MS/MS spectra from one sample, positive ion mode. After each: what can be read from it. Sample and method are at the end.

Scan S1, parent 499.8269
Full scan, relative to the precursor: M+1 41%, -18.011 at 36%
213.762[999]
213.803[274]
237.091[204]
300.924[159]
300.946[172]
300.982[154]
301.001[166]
Likely inorganic or metal-containing ion. Confidence 0.65. Elutes at 3.3 min. Collision energy 40.

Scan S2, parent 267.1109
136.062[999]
Ion formula C11H20KN2O3+; adduct and structure open. Another ion of the same compound would help confirm this. The spectrum may be mixed. Elutes at 3.1 min. Collision energy 40.

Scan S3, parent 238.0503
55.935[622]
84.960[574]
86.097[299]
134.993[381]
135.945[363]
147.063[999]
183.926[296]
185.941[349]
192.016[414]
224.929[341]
Likely inorganic or metal-containing ion. Confidence 0.65. The spectrum may be mixed. Elutes at 3.4 min. Collision energy 40.

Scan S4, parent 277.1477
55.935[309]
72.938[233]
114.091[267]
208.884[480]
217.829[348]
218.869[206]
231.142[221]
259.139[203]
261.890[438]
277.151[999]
Ion formula probably C12H22NO6+. What was isolated is the M+1 isotope of that ion. The spectrum may be mixed. Elutes at 3.2 min. Collision energy 40.

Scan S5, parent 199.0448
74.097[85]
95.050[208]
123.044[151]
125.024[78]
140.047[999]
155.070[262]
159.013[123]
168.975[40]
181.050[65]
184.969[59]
Low-mass fragments fit 95.050 C6H7O+. No formula scored well. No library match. The spectrum may be mixed. Elutes at 3.3 min. Collision energy 40.

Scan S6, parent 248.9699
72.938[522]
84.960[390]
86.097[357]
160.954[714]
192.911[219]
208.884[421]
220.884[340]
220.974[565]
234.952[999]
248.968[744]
Likely inorganic or metal-containing ion. Confidence 0.80. The spectrum may be mixed. Elutes at 3.5 min. Collision energy 40.

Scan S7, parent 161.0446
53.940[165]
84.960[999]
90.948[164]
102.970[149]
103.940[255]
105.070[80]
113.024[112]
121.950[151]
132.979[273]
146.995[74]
Low-mass fragments fit 113.024 C5H5O3+. No formula scored well. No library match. The spectrum may be mixed. Elutes at 3.5 min. Collision energy 40.

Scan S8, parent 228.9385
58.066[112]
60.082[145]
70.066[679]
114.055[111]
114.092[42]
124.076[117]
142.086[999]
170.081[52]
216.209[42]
No formula scored well. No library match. The spectrum may be mixed. Elutes at 3.2 min. Collision energy 40.

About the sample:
Species: Triticum aestivum
Instrument: Thermo Q Exactive HF-X Orbitrap
Strain: Zhoumai 22
Material: grain
Method: positive polarity, C18
Extract: 80% methanol
Run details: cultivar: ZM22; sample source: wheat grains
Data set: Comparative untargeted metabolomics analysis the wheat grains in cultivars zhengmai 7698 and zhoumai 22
